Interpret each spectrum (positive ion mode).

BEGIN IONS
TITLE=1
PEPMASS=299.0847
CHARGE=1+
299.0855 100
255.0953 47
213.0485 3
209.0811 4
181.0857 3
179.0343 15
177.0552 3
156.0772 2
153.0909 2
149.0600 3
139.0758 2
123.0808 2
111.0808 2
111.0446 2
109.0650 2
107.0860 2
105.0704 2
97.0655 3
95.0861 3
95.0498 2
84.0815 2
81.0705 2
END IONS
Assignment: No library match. Formula candidates: C10H16N2NaO7+ 0.20. Losses from the precursor: CO2 to 255.0953. Small ions: 97.0655 C6H9O+, 95.0861 C7H11+. RT 10.1 min.

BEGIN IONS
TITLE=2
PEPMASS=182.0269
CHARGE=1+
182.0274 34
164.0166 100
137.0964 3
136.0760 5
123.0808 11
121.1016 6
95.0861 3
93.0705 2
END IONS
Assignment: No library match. Formula candidates: C8H8NO2S+ 0.78. Losses from the precursor: H2O to 164.0166. RT 10.4 min.

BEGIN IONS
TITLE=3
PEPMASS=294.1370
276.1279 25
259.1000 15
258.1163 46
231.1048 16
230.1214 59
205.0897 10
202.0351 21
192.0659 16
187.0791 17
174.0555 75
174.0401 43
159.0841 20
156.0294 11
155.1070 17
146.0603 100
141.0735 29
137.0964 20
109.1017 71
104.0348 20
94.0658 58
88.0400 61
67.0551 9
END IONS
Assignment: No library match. No confident formula. Losses from the precursor: H2O to 276.1279, H2O + NH3 to 259.1000, 2 H2O to 258.1163, CH2O2 + H2O to 230.1214. Small ions: 109.1017 C8H13+, 104.0348 C3H6NO3+, 94.0658 C6H8N+, 88.0400 C3H6NO2+, 67.0551 C5H7+. RT 10.2 min.

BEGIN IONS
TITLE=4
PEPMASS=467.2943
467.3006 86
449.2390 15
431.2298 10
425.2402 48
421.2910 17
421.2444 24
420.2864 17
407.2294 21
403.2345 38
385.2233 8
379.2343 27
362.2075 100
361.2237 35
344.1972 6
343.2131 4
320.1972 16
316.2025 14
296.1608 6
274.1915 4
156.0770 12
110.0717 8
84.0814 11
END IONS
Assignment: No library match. No confident formula. Losses from the precursor: CH2O2 to 421.2910. Small ions: 156.0770 C6H10N3O2+, 110.0717 C5H8N3+, 84.0814 C5H10N+. RT 10.2 min.

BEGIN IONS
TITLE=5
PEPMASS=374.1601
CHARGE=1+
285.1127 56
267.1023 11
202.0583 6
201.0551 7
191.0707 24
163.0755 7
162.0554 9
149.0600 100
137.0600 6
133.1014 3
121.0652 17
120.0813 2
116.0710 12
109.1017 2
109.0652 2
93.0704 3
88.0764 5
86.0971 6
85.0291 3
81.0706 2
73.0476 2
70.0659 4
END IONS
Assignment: C20H24NO6+; most likely C20H23NO6 as [M+H]+. No structure assigned. Confidence 0.81. RT 10.4 min.
Peaks: 285.1127 = C17H17O4+ | 267.1023 = C17H15O3+ | 201.0551 = C12H9O3+ | 191.0707 = C11H11O3+ | 163.0755 = C10H11O2+ | 162.0554 = C9H8NO2+ | 149.0600 = C9H9O2+ | 137.0600 = C8H9O2+ | 121.0652 = C8H9O+ | 116.0710 = C5H10NO2+ | 88.0764 = C4H10NO+ | 86.0971 = C5H12N+ | 70.0659 = C4H8N+

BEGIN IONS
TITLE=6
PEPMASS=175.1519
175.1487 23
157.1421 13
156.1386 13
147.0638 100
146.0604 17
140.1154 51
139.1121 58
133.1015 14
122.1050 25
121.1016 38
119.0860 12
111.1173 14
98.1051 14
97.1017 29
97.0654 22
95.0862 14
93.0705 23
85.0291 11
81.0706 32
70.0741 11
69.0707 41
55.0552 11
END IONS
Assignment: Ion formula probably C9H20NO2+. The selected precursor is its M+1 isotope peak. Confidence 0.85. RT 10.1 min.

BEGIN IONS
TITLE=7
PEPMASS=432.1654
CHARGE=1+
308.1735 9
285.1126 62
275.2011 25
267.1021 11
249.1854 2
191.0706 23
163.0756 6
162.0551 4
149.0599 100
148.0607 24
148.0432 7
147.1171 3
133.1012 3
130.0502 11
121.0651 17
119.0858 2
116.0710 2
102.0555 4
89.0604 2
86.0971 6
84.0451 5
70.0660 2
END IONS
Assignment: Ion formula probably C22H26NO8+. Confidence 0.72. RT 10.4 min.
Peaks: 285.1126 = C17H17O4+ | 267.1021 = C17H15O3+ | 191.0706 = C11H11O3+ | 163.0756 = C10H11O2+ | 149.0599 = C9H9O2+ | 148.0607 = C5H10NO4+ | 130.0502 = C5H8NO3+ | 121.0651 = C8H9O+ | 102.0555 = C4H8NO2+ | 86.0971 = C5H12N+ | 84.0451 = C4H6NO+

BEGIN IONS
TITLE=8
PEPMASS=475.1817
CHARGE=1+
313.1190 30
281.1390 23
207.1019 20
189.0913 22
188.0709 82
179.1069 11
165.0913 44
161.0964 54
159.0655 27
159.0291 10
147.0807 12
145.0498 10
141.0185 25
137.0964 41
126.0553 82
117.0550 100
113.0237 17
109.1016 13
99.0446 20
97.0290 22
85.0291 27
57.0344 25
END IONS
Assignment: C21H31O12+; most likely C21H30O12 as [M+H]+. No structure assigned. Confidence 0.82. RT 10.3 min.
Peaks: 281.1390 = C15H21O5+ | 207.1019 = C12H15O3+ | 189.0913 = C12H13O2+ | 179.1069 = C11H15O2+ | 165.0913 = C10H13O2+ | 161.0964 = C11H13O+ | 159.0655 = C7H11O4+ | 159.0291 = C6H7O5+ | 147.0807 = C10H11O+ | 145.0498 = C6H9O4+ | 141.0185 = C6H5O4+ | 137.0964 = C9H13O+ | 117.0550 = C5H9O3+ | 113.0237 = C5H5O3+ | 109.1016 = C8H13+ | 99.0446 = C5H7O2+ | 97.0290 = C5H5O2+ | 85.0291 = C4H5O2+ | 57.0344 = C3H5O+

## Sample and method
Source: Mus musculus
Instrument: Q-Exactive
Study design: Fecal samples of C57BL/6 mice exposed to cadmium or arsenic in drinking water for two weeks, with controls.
Sample: medium: drinking water; material: feces; method: nanoLC Q-Exactive positive DDA; strain: C57BL/6; time: 2 weeks exposure
Title: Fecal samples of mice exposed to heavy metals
